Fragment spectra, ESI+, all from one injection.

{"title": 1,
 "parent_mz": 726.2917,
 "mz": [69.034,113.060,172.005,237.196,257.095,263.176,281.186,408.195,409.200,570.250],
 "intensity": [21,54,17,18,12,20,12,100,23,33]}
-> Fragments with one fitting formula: 113.060 C6H9O2+, 69.034 C4H5O+. Retention time: 4.3 min.

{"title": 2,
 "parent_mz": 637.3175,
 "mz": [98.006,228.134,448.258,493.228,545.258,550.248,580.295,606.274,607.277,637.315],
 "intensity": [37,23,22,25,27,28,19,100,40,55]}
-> Likely CNC(=O)NC(CCN1CCOCC1)C(=O)NC(CCC(Cc1ccccc1)NC(=O)OCc1cncs1)Cc1ccccc1 (C33H44N6O5S, [M+H]+). (p = 0.79). Retention time: 4.4 min.
Chance of each structure for C33H44N6O5S [M+H]+: CNC(=O)NC(CCN1CCOCC1)C(=O)NC(CCC(Cc1ccccc1)NC(=O)OCc1cncs1)Cc1ccccc1: 0.79; not listed: 0.21
Annotated peaks: 637.315 = precursor; 606.274 = C32H40N5O5S+ (loss of CH5N); 580.295 = C31H42N5O4S+ (loss of C2H3NO); 550.248 = C29H36N5O4S+ (loss of C4H9NO); 545.258 = C31H37N4O3S+ (loss of C2H8N2O2); 228.134 = C10H18N3O3+; 98.006 = C4H4NS+

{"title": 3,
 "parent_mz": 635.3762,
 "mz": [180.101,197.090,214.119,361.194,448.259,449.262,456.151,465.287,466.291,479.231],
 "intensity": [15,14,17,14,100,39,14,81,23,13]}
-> Likely CC(C)c1nc(CN(C)C(=O)NC(CCN2CCOCC2)C(=O)NC(CCC(N)Cc2ccccc2)Cc2ccccc2)cs1 (C35H50N6O3S, [M+H]+). (p = 0.73). Retention time: 4.2 min.
Chance of each structure for C35H50N6O3S [M+H]+: CC(C)c1nc(CN(C)C(=O)NC(CCN2CCOCC2)C(=O)NC(CCC(N)Cc2ccccc2)Cc2ccccc2)cs1: 0.73; not listed: 0.27
Annotated peaks: 479.231 = C26H33N5O2S+•; 361.194 = C20H29N2O2S+; 214.119 = C12H14N4+•; 197.090 = C9H13N2O3+; 180.101 = C10H14NO2+

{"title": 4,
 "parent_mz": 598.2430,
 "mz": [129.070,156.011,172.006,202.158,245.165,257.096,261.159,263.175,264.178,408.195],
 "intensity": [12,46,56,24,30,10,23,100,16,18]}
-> Fragments with one fitting formula: 129.070 C10H9+. Retention time: 4.2 min.

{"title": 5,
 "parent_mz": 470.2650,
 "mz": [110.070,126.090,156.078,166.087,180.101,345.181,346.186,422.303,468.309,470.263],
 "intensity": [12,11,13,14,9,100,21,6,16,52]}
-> Tentative composition C26H36N3O5+. Possibly formed in the source. (p = 0.86). Retention time: 3.9 min.
Annotated peaks: 470.263 = precursor; 345.181 = C19H25N2O4+; 180.101 = C10H14NO2+; 166.087 = C9H12NO2+; 110.070 = C5H8N3+

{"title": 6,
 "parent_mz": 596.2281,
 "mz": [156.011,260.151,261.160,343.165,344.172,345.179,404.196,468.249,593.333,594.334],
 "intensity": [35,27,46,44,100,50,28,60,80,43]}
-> No confident match or formula. Retention time: 4.1 min.

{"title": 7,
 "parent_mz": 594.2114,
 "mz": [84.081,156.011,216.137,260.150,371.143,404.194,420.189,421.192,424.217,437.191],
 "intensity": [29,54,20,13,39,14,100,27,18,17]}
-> Fragments with one fitting formula: 84.081 C5H10N+. Often a marker: 84.081 (lysine or pipecolate immonium); isomers are possible. Formula candidates: C27H36N3O10S+ (score 0.21, explains 97%). Retention time: 3.9 min.

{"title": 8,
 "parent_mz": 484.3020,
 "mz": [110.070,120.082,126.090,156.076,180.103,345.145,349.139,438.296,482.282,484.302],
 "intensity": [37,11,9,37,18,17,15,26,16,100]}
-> Tentative composition C24H42N3O7+. A better scan would help confirm this. Retention time: 3.9 min.

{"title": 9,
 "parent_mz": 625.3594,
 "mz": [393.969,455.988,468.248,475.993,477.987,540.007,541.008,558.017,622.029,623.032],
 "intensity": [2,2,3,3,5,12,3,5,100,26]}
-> Ion formula C34H49N4O7+; adduct and structure open. A better scan would help confirm this. Much of the strong signal is not assigned to this ion. Retention time: 4.1 min.

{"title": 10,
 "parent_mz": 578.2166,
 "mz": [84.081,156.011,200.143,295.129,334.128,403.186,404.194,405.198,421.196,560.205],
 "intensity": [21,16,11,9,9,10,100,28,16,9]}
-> Fragments with one fitting formula: 84.081 C5H10N+. Often a marker: 84.081 (lysine or pipecolate immonium); isomers are possible. Formula candidates: C27H36N3O9S+ (score 0.16, explains 97%). Retention time: 4.0 min.

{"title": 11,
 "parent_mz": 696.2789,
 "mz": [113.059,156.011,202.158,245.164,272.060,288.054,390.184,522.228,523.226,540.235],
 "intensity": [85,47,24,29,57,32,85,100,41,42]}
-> No annotation. Retention time: 4.1 min.

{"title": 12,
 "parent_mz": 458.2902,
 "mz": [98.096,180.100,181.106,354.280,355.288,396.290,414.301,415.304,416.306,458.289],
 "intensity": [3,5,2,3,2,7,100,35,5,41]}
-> Tentative composition C27H40NO5+. (p = 0.53). Retention time: 3.9 min.
Annotated peaks: 458.289 = precursor; 414.301 = C26H40NO3+ (loss of CO2); 396.290 = C26H38NO2+ (loss of CH2O3)

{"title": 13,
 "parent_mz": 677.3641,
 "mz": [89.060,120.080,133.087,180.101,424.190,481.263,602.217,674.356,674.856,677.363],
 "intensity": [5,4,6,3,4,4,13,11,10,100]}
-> Fragments with one fitting formula: 120.080 C8H10N+, 89.060 C4H9O2+. Often a marker: 120.080 (phenylalanine immonium), 89.060 (polyethylene glycol unit); isomers are possible. Retention time: 3.9 min.

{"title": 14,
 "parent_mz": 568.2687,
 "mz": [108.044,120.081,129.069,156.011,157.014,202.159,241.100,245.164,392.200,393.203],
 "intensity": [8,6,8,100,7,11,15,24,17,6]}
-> Ion C27H42N3O8S+, likely [M+H]+ of C27H41N3O8S; structure open. (p = 0.70). Retention time: 4.4 min.
Annotated peaks: 245.164 = C15H21N2O+; 202.159 = C14H20N+; 156.011 = C6H6NO2S+; 129.069 = C10H9+; 120.081 = C8H10N+; 108.044 = C6H6NO+

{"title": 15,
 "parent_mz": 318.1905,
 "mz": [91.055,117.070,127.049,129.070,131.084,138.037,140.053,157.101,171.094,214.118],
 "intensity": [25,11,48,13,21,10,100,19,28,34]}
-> Fragments with one fitting formula: 127.049 C5H7N2O2+, 117.070 C9H9+, 91.055 C7H7+. Often a marker: 91.055 (benzyl or tropylium); isomers are possible. Retention time: 4.2 min.

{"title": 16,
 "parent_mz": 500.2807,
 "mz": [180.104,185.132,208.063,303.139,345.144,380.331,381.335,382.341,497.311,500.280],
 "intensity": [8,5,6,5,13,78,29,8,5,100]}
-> Tentative composition C27H43NNaO4S+. A better scan would help confirm this. Retention time: 4.4 min.

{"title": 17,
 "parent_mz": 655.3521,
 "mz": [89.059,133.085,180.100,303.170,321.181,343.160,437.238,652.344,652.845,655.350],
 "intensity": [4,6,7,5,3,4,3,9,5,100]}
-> Fragments with one fitting formula: 89.059 C4H9O2+. Often a marker: 89.059 (polyethylene glycol unit); isomers are possible. Retention time: 3.9 min.

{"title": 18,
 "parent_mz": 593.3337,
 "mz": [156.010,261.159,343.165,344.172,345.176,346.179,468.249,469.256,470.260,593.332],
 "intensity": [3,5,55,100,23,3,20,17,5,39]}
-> Ion C33H45N4O6+, likely [M+H]+ of C33H44N4O6; structure open. Class: Tetrapyrroles and derivatives. (p = 0.73). Retention time: 4.1 min.
Chance of each structure for C33H44N4O6 [M+H]+: CCC1=C(C)C(Cc2[nH]c(C=C3N=C(CC4NC(=O)C(C)C4CC)C(C)=C3CCC(=O)O)c(CCC(=O)O)c2C)NC1=O (in silico): 0.16; not listed: 0.84
Annotated peaks: 593.332 = precursor; 344.172 = C19H24N2O4+•; 343.165 = C19H23N2O4+; 261.159 = C15H21N2O2+

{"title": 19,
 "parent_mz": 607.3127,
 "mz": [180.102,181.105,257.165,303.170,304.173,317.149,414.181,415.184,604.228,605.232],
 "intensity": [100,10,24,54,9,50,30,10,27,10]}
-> Ion C33H43N4O7+, likely [M+H]+ of C33H42N4O7; structure open. (p = 0.84). Retention time: 4.3 min.
Annotated peaks: 317.149 = C17H21N2O4+; 303.170 = C17H23N2O3+; 257.165 = C16H21N2O+; 180.102 = C10H14NO2+

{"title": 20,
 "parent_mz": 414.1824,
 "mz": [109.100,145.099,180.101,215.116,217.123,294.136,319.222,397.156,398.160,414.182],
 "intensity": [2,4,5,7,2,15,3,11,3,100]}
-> Tentatively CC(C)CN(CC(O)C(N)Cc1ccccc1)S(=O)(=O)c1ccc(N)cc1 (C20H29N3O3S, [M+Na]+). This ion alone may not settle the call. (p = 0.65). Retention time: 4.0 min.
Annotated peaks: 414.182 = precursor; 397.156 = C20H26N2NaO3S+ (loss of NH3); 180.101 = C10H14NO2+; 109.100 = C8H13+

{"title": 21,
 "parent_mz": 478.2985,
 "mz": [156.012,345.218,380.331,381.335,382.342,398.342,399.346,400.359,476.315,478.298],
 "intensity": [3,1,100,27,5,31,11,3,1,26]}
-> Tentative composition C27H44NO4S+. (p = 0.63). Retention time: 4.4 min.
Annotated peaks: 478.298 = precursor; 398.342 = C27H44NO+ (loss of SO3); 380.331 = C27H42N+ (loss of H2O4S)

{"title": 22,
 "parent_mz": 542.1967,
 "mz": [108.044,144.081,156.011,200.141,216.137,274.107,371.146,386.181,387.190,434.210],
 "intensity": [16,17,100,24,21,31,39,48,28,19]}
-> Fragments with one fitting formula: 144.081 C10H10N+. Retention time: 4.5 min.

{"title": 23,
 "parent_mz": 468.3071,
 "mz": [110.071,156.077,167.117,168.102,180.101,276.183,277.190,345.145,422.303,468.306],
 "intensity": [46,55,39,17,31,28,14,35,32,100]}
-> Tentative composition C24H42N3O6+. A better scan would help confirm this. (p = 0.78). Retention time: 4.0 min.
Annotated peaks: 468.306 = precursor; 277.190 = C16H25N2O2+; 276.183 = C16H24N2O2+•; 180.101 = C10H14NO2+; 168.102 = C9H14NO2+; 167.117 = C9H15N2O+; 156.077 = C6H10N3O2+; 110.071 = C5H8N3+

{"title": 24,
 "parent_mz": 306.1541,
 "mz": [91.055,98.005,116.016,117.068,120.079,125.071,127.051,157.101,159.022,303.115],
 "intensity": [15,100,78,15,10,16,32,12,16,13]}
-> Fragments with one fitting formula: 125.071 C6H9N2O+, 91.055 C7H7+. Often a marker: 91.055 (benzyl or tropylium); isomers are possible. Retention time: 4.3 min.

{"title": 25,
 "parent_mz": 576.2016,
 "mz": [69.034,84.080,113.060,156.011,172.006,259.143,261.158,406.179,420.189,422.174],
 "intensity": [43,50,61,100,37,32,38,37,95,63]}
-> Fragments with one fitting formula: 113.060 C6H9O2+, 84.080 C5H10N+, 69.034 C4H5O+. Often a marker: 84.080 (lysine or pipecolate immonium); isomers are possible. Retention time: 4.4 min.

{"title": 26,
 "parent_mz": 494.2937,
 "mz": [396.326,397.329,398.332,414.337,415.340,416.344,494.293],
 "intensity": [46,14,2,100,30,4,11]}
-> Ion C27H44NO5S+, likely [M+H]+ of C27H43NO5S; structure open. (p = 0.81). Retention time: 4.2 min.
Annotated peaks: 494.293 = precursor; 414.337 = C27H44NO2+ (loss of SO3); 396.326 = C27H42NO+ (loss of H2O4S)

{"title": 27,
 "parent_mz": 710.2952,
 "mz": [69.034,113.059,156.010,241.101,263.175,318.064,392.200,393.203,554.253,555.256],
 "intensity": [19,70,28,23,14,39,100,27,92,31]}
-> Fragments with one fitting formula: 113.059 C6H9O2+, 69.034 C4H5O+. Retention time: 4.4 min.

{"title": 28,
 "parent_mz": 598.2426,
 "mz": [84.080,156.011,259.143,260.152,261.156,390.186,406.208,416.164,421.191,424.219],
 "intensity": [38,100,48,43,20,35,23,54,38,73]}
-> Fragments with one fitting formula: 84.080 C5H10N+. Often a marker: 84.080 (lysine or pipecolate immonium); isomers are possible. Retention time: 3.9 min.

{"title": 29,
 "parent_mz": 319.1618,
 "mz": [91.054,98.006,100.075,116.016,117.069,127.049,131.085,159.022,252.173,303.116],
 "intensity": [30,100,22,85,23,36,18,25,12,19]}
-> Fragments with one fitting formula: 131.085 C10H11+, 127.049 C5H7N2O2+, 117.069 C9H9+, 91.054 C7H7+. Often a marker: 91.054 (benzyl or tropylium); isomers are possible. Retention time: 4.4 min.

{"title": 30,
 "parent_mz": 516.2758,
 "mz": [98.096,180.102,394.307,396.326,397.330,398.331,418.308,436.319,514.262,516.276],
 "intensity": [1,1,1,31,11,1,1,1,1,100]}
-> Tentative composition C27H43NNaO5S+. This ion alone may not settle the call. Retention time: 4.2 min.

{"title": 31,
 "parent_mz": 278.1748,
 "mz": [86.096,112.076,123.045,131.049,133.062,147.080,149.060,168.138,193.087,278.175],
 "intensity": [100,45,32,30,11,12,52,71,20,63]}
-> Likely O=C(CCCCc1ccc(O)c(O)c1)N1CCCCC1 (C16H23NO3, [M+H]+). (p = 0.75). Retention time: 4.3 min.
Chance of each structure for C16H23NO3 [M+H]+: O=C(CCCCc1ccc(O)c(O)c1)N1CCCCC1: 0.75; not listed: 0.25
Annotated peaks: 278.175 = precursor; 168.138 = C10H18NO+; 149.060 = C9H9O2+; 147.080 = C10H11O+; 131.049 = C9H7O+; 123.045 = C7H7O2+; 112.076 = C6H10NO+; 86.096 = C5H12N+

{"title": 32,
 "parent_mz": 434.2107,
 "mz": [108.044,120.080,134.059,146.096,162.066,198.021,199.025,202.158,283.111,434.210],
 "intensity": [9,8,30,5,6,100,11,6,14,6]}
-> Likely CC(=O)Nc1ccc(S(=O)(=O)N(CC(C)C)CC(O)C(N)Cc2ccccc2)cc1 (C22H31N3O4S, [M+H]+). (p = 0.77). Retention time: 4.0 min.
Chance of each structure for C22H31N3O4S [M+H]+: CC(=O)Nc1ccc(S(=O)(=O)N(CC(C)C)CC(O)C(N)Cc2ccccc2)cc1: 0.77; not listed: 0.23
Annotated peaks: 434.210 = precursor; 283.111 = C13H19N2O3S+; 202.158 = C14H20N+; 198.021 = C8H8NO3S+; 162.066 = C8H8N3O+; 146.096 = C10H12N+; 134.059 = C8H8NO+; 120.080 = C8H10N+; 108.044 = C6H6NO+

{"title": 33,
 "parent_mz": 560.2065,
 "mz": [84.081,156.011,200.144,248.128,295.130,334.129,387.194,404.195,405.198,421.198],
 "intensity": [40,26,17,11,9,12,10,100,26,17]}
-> Fragments with one fitting formula: 84.081 C5H10N+. Often a marker: 84.081 (lysine or pipecolate immonium); isomers are possible. Retention time: 4.0 min.

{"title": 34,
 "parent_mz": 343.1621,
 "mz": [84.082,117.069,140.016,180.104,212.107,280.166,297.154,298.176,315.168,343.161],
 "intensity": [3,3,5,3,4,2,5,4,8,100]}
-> Tentative composition C17H24N2NaO4+. Retention time: 3.9 min.

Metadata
Organism or sample type: Homo sapiens
Mass spectrometer: maXis
Preparation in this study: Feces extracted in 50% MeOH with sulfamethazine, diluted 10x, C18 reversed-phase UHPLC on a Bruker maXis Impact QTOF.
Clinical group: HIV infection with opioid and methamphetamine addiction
Treatment: no buffer
Extract: 50% methanol
Material: feces
Method: C18 RP-UHPLC, Bruker maXis Impact
Project: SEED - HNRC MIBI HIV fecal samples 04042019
